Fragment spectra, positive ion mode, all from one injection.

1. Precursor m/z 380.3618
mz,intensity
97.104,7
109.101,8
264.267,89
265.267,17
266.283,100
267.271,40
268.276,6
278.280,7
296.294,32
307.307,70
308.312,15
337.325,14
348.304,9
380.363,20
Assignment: Ion formula probably C23H46N3O+. Another ion of the same compound would help confirm this. Eluted at 6.1 min.
Annotated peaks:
  m/z 109.101 C8H13+
  m/z 264.267 C18H34N+
  m/z 266.283 C18H36N+
  m/z 296.294 C19H38NO+ loss of C4H8N2
  m/z 380.363 precursor

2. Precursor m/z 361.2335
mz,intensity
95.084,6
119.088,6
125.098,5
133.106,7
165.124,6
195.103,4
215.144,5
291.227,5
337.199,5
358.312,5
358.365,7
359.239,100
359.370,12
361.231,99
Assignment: Ion formula probably C20H34NaO4+. Another ion of the same compound would help confirm this. Eluted at 6.1 min.

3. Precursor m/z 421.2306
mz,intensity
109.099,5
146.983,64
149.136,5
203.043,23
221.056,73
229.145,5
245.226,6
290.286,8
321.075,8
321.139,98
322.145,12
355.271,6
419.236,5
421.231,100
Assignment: Ion C18H39NaO7P+, likely [M+Na]+ of C18H39O7P; structure open. Eluted at 6.2 min.

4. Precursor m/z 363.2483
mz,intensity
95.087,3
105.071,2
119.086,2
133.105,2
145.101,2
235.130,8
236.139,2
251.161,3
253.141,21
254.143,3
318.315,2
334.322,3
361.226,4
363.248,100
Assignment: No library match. No confident formula. Small ions: 145.101 C11H13+, 119.086 C9H11+, 95.087 C7H11+. Eluted at 6.3 min.

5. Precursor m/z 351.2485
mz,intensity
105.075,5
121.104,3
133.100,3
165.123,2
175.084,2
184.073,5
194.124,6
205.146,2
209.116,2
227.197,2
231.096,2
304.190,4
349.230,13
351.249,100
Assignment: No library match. No confident formula. Eluted at 6.3 min.

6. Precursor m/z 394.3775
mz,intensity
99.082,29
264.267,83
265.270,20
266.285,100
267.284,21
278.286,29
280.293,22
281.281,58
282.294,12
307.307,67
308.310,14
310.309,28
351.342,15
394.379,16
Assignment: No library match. No confident formula. Small ions: 99.082 C6H11O+. Eluted at 6.3 min.

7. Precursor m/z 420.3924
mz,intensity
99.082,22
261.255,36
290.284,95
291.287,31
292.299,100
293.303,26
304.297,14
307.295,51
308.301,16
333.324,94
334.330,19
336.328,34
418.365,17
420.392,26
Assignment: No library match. Candidate ion formulas, none certain: C26H50N3O+, score 0.17. Eluted at 6.4 min.

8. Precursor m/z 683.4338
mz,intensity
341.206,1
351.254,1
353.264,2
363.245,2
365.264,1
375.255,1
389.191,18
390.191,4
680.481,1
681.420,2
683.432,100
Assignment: Ion formula probably C35H64NaO11+. Another ion of the same compound would help confirm this. Eluted at 6.4 min.

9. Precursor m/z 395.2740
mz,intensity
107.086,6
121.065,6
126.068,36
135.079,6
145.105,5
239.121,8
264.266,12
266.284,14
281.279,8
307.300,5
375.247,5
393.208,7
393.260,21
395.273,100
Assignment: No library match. Candidate ion formulas, none certain: C22H39N2O2S+, score 0.16. Small ions: 107.086 C8H11+. Eluted at 6.4 min.

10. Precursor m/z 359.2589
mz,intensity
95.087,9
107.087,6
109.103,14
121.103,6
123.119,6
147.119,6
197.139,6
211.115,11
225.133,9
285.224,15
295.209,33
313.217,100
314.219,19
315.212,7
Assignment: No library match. No confident formula. Losses from the precursor: C2H6O to 313.217. Eluted at 6.6 min.

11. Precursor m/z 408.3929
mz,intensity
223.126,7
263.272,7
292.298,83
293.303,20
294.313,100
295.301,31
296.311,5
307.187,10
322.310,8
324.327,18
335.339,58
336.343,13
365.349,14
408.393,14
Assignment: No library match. Candidate ion formulas, none certain: C25H50N3O+, score 0.27. Eluted at 6.6 min.

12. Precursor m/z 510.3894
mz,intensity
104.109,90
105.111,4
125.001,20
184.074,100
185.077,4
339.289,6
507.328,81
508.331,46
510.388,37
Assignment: The ion is C26H57NO6P+. A better scan would help confirm this. Some main peaks are unassigned, so the spectrum may be mixed. Eluted at 6.6 min.

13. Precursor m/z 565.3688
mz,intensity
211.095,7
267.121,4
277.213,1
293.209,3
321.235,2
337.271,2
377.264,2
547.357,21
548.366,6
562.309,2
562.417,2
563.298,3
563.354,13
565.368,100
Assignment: Ion C30H54NaO8+, likely [M+Na]+ of C30H54O8; structure open. Another ion of the same compound would help confirm this. Eluted at 6.6 min.
Annotated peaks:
  m/z 277.213 C16H30NaO2+
  m/z 377.264 C21H38NaO4+
  m/z 547.357 C30H52NaO7+ loss of H2O
  m/z 565.368 precursor

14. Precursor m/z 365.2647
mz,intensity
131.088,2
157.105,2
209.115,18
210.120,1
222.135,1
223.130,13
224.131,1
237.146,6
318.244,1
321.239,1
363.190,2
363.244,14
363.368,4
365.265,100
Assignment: Ion formula probably C20H38NaO4+. Another ion of the same compound would help confirm this. Eluted at 6.7 min.
Annotated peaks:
  m/z 209.115 C10H18NaO3+
  m/z 223.130 C11H20NaO3+
  m/z 237.146 C12H22NaO3+
  m/z 321.239 C18H34NaO3+ loss of C2H4O
  m/z 365.265 precursor

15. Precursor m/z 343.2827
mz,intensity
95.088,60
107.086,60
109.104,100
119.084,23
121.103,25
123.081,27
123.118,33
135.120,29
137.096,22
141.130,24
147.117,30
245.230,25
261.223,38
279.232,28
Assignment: Ion formula probably C20H39O4+. Some main peaks are unassigned, so the spectrum may be mixed. Eluted at 6.7 min.

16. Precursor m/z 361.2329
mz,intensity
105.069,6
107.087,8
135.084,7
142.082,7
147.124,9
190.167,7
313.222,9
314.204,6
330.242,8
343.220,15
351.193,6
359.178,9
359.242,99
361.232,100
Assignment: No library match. No confident formula. Small ions: 147.124 C5H15N4O+, 107.087 C8H11+. Eluted at 6.8 min.

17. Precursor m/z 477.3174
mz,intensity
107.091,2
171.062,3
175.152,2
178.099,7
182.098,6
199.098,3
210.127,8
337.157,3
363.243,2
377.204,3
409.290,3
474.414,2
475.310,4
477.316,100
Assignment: The ion is C26H46NaO6+. A better scan would help confirm this. Eluted at 6.8 min.

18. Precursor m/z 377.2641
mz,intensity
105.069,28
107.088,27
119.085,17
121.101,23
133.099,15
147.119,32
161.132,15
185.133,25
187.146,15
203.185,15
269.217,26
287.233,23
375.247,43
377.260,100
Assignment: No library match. No confident formula. Small ions: 161.132 C12H17+. Eluted at 6.9 min.

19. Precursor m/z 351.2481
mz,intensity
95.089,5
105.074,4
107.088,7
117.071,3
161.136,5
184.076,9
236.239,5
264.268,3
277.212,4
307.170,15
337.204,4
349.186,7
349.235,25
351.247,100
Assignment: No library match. No confident formula. Eluted at 6.9 min.

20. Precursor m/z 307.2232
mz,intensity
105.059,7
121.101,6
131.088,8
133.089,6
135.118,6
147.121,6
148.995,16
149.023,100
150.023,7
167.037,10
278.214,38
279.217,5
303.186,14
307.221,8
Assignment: Ion formula probably C19H31O3+. A better scan would help confirm this. Eluted at 6.9 min.

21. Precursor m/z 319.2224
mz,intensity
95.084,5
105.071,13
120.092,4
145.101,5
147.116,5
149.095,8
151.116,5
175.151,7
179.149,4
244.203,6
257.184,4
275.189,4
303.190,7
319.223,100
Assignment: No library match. Candidate ion formulas, none certain: C15H31N2O5+, score 0.10. Small ions: 105.071 C8H9+. Eluted at 6.9 min.

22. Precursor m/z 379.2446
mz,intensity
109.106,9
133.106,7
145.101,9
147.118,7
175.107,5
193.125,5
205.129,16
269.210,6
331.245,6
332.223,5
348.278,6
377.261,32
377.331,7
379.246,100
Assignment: Ion formula probably C20H36NaO5+. Eluted at 6.9 min.

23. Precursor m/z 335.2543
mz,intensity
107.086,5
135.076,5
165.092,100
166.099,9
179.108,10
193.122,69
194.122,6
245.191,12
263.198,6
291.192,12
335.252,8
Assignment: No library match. Candidate ion formulas, none certain: C21H35O3+, score 0.31. Eluted at 7.0 min.

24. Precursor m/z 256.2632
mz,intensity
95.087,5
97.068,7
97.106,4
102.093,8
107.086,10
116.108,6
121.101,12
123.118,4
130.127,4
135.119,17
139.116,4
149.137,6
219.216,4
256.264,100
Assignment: Ion formula probably C16H34NO+. Eluted at 7.1 min.

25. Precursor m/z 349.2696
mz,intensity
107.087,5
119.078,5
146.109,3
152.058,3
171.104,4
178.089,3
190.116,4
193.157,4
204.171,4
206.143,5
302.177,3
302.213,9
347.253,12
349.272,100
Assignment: Ion formula probably C22H37O3+. A better scan would help confirm this. Eluted at 7.2 min.

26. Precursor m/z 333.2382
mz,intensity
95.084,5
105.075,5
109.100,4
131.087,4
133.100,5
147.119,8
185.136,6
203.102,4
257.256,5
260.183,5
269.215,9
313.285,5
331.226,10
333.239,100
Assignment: Ion formula probably C19H34NaO3+. Another ion of the same compound would help confirm this. Eluted at 7.2 min.

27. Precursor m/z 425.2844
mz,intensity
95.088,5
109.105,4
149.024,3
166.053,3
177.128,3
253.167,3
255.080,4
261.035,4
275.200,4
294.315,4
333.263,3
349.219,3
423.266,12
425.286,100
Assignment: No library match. No confident formula. Eluted at 7.3 min.

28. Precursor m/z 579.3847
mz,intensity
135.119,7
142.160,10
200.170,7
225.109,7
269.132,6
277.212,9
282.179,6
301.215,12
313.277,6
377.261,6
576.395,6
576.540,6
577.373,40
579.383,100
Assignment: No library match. No confident formula. Small ions: 142.160 C9H20N+. Eluted at 7.5 min.

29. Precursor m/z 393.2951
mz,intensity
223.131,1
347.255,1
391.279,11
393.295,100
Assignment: Ion formula probably C22H42NaO4+. Eluted at 7.6 min.

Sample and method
Source given for the study: animalia
MS platform: maXis
Preparation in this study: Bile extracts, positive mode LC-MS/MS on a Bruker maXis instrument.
Method: positive mode LC-MS/MS, maXis
Material: bile
Title: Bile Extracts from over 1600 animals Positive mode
Tags: Bile Acids, Animals, Bile Salts
